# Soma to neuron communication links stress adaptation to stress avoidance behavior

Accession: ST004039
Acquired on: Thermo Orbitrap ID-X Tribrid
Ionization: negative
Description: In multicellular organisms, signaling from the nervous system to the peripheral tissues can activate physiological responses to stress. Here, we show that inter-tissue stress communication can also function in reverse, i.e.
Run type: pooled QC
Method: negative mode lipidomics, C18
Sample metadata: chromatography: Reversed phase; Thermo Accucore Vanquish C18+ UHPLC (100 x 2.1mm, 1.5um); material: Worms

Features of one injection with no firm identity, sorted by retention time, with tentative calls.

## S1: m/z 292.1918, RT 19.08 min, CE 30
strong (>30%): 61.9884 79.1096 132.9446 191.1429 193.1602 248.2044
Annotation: The ion is C17H26NO3-. A better scan would help confirm this.
Assigned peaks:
- m/z 193.1602 C13H21O- loss of C4H5NO2

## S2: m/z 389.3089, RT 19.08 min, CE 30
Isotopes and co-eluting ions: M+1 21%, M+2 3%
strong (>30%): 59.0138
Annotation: Tentative formulas, best first: C22H45O3S- 0.36.

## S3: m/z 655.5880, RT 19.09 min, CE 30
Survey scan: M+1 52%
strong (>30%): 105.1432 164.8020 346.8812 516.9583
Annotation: Reads as inorganic or metal-containing ion.

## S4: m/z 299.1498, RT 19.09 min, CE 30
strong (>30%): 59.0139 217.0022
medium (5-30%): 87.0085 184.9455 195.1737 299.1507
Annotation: Tentative composition C15H23O6-. Another ion of the same compound would help confirm this. The spectrum may be mixed.

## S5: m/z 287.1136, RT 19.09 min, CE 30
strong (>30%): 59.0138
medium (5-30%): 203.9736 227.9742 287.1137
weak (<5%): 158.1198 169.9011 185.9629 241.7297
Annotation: Tentative formulas, best first: C10H20FO8- 0.68; C13H19O7- 0.32. The spectrum may be mixed.

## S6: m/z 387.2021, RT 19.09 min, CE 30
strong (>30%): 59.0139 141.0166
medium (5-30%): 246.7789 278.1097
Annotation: Tentative composition C19H31O8-. A better scan would help confirm this. Much of the strong signal is not assigned to this ion. The spectrum may be mixed.

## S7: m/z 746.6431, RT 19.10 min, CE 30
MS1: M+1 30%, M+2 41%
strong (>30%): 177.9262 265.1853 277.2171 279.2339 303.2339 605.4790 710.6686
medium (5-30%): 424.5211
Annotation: Probably Cer 44:0;O4, C44H89NO5, as [M+Cl]-. A better scan would help confirm this.
Assigned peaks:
- m/z 710.6686 C44H88NO5- loss of HCl
- m/z 303.2339 C20H31O2-
- m/z 277.2171 C18H29O2-

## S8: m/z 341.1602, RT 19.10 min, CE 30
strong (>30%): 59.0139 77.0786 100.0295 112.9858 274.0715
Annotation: Tentative composition C17H25O7-. A better scan would help confirm this. Much of the strong signal is not assigned to this ion. The spectrum may be mixed.

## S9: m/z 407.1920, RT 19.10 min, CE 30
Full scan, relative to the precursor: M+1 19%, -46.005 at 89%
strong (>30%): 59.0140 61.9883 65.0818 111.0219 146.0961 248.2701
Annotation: Tentative composition C18H31O10-. Another ion of the same compound would help confirm this. Much of the strong signal is not assigned to this ion.

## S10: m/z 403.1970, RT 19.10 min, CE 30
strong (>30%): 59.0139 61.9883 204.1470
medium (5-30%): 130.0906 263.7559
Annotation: The ion is C19H31O9-. A better scan would help confirm this. The spectrum may be mixed.

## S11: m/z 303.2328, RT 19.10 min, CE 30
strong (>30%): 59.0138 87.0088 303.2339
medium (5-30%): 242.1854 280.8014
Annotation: Tentative composition C20H31O2-. A better scan would help confirm this. The spectrum may be mixed.
Assigned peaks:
- m/z 303.2339 precursor
- m/z 59.0138 C2H3O2-

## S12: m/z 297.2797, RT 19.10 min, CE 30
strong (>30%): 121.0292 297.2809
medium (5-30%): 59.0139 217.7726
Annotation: Tentative composition C19H37O2-. The spectrum may be mixed.

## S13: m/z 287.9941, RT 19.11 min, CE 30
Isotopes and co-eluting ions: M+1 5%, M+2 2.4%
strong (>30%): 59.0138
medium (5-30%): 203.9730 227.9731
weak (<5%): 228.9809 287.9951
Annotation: Mass differences fit C2H4O2 to 227.9731. Tentative formulas, best first: C8H8N3O5P2- 0.62; C6H11NO8PS- 0.18. Top candidate: [M-H]- of C8H9N3O5P2. Under C8H8N3O5P2-: fragment formulas: 227.9731 C6H4N3O3P2-, 203.9730 C4H4N3O3P2-, 59.0138 C2H3O2-.

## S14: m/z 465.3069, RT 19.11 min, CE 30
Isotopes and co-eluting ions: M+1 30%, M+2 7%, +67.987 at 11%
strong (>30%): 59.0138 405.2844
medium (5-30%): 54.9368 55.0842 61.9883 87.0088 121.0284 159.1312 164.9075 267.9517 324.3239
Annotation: Unknown.

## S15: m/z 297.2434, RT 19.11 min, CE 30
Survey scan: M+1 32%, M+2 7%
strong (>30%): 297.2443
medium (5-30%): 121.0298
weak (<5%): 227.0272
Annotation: The ion is C18H33O3-. A better scan would help confirm this.

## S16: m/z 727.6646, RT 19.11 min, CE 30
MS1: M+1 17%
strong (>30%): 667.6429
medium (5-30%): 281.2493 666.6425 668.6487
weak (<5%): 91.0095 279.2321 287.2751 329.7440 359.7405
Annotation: Tentative composition C44H88NO6-. What was isolated is the M+1 isotope of that ion.

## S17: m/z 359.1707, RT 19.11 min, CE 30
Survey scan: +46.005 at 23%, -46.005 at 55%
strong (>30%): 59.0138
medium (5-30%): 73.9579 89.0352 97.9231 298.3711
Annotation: Tentative composition C17H27O8-.
Assigned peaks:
- m/z 59.0138 C2H3O2-

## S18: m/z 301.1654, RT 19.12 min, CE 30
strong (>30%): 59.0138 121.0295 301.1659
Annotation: Tentative composition C15H25O6-. The spectrum may be mixed.
Assigned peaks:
- m/z 301.1659 precursor
- m/z 121.0295 C7H5O2- loss of C8H20O4
- m/z 59.0138 C2H3O2-

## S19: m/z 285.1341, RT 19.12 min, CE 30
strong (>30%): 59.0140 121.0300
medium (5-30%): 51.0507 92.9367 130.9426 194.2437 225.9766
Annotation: Tentative composition C14H21O6-. The spectrum may be mixed.
Assigned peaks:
- m/z 121.0300 C7H5O2- loss of C7H16O4
- m/z 59.0140 C2H3O2-

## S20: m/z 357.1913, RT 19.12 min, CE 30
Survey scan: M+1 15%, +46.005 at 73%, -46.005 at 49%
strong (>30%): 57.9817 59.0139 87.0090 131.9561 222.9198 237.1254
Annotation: Tentative composition C18H29O7-. Much of the strong signal is not assigned to this ion.

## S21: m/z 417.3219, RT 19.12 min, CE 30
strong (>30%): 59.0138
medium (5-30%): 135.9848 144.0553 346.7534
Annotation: Tentative composition C23H45O6-. The spectrum may be mixed.
Assigned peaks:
- m/z 59.0138 C2H3O2-

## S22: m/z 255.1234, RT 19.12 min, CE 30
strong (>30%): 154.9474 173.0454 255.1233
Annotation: Tentative composition C13H19O5-. A better scan would help confirm this. The spectrum may be mixed.
Assigned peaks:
- m/z 255.1233 precursor
- m/z 173.0454 C7H9O5- loss of C6H10
